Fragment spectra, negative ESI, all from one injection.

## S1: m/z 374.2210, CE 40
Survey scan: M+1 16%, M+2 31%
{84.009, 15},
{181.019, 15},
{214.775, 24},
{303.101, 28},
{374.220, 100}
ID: Ion formula probably C18H33ClN3O3-. Another ion of the same compound would help confirm this. Elutes at 257 s.

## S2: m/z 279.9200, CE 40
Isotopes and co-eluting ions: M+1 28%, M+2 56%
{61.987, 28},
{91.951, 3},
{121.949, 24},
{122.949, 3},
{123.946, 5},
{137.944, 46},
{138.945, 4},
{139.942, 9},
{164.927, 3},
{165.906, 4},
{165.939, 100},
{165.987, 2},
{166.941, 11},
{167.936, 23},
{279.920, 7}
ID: Likely inorganic or metal-containing ion. Estimated probability 0.80. Elutes at 257 s.

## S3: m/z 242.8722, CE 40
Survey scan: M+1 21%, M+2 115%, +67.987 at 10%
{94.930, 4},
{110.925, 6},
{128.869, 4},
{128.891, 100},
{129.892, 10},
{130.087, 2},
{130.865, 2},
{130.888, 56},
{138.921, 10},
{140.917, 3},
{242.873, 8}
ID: Likely inorganic or metal-containing ion. Estimated probability 0.80. Elutes at 257 s.

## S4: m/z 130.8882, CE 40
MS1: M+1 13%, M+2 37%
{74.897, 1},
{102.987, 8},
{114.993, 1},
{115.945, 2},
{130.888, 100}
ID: Likely inorganic or metal-containing ion. Estimated probability 0.65. Elutes at 257 s.

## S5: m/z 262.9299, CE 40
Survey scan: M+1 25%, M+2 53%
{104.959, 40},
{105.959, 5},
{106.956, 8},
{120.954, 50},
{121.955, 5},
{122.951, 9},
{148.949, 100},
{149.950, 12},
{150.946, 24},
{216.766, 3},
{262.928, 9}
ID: Likely inorganic or metal-containing ion. Estimated probability 0.80. Elutes at 257 s.

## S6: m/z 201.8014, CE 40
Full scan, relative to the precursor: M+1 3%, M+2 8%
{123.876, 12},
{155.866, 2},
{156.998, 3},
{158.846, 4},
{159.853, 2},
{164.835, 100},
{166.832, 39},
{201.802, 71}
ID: Likely inorganic or metal-containing ion. Estimated probability 0.80. Elutes at 257 s.

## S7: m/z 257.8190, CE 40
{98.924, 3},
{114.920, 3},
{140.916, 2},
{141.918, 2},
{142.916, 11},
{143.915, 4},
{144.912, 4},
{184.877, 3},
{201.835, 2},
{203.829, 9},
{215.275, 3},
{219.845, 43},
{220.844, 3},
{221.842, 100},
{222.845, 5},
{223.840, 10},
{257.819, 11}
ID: Likely inorganic or metal-containing ion. Estimated probability 0.80. Elutes at 257 s.

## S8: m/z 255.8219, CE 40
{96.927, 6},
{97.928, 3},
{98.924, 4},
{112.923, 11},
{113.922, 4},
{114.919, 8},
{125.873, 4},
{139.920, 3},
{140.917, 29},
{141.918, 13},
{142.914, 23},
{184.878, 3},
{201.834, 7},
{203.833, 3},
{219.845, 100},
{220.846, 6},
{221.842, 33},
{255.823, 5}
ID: Likely inorganic or metal-containing ion. Estimated probability 0.80. Elutes at 257 s.

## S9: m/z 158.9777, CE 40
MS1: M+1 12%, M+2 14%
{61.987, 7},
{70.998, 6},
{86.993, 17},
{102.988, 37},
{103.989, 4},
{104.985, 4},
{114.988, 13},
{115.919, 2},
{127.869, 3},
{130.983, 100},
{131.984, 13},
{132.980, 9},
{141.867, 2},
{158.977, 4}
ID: Mass differences fit CO to 130.983, CO2 to 114.988. Elutes at 257 s.

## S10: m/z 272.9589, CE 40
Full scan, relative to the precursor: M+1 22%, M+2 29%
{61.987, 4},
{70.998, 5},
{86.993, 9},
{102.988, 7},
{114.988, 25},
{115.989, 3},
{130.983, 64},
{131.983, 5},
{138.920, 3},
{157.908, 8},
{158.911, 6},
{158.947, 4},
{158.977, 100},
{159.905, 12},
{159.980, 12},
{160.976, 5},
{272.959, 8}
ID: Likely inorganic or metal-containing ion. Estimated probability 0.80. Elutes at 257 s.

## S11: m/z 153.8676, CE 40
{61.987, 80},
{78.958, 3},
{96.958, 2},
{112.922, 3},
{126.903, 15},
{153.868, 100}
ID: Likely inorganic or metal-containing ion. Estimated probability 0.80. Elutes at 257 s.

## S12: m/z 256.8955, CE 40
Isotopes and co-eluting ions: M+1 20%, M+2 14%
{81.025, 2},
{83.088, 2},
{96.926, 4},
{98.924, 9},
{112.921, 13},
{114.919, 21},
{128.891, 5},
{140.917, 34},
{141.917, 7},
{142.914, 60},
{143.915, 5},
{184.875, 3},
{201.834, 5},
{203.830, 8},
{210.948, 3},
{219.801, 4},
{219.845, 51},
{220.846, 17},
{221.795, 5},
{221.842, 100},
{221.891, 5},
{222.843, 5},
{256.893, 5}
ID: Likely inorganic or metal-containing ion. Estimated probability 0.80. Elutes at 257 s.

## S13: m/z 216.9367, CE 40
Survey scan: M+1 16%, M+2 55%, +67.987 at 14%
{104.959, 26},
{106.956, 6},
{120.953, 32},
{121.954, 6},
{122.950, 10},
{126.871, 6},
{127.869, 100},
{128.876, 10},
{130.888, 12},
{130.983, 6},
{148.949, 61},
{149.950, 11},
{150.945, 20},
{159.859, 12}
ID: Likely inorganic or metal-containing ion. Estimated probability 0.80. Elutes at 257 s.

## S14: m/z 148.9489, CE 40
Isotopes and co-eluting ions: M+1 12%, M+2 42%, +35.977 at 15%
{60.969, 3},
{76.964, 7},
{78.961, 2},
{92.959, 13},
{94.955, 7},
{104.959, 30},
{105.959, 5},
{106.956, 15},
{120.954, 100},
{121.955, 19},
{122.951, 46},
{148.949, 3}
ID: Likely inorganic or metal-containing ion. Estimated probability 0.80. Elutes at 258 s.

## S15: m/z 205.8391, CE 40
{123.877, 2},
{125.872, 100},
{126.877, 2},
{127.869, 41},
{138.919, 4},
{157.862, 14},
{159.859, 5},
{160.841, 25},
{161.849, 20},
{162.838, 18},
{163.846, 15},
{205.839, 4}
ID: Likely inorganic or metal-containing ion. Estimated probability 0.80. Elutes at 258 s.

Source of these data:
Sample origin: Homo sapiens
MS platform: Thermo Orbitrap Exploris 120
Study design: Whole blood metabolomics of patients with maple syrup urine disease (BCKDHA mutation), patients after liver transplantation, and healthy controls. The design compares disease and post-transplant groups with healthy controls in positive and negative ion modes.
Sample metadata: method: negative ion mode, C18; material: whole blood; chromatography: Reversed phase; ACQUITY UPLC BEH C18 (100 x 2.1mm,1.7um)
Data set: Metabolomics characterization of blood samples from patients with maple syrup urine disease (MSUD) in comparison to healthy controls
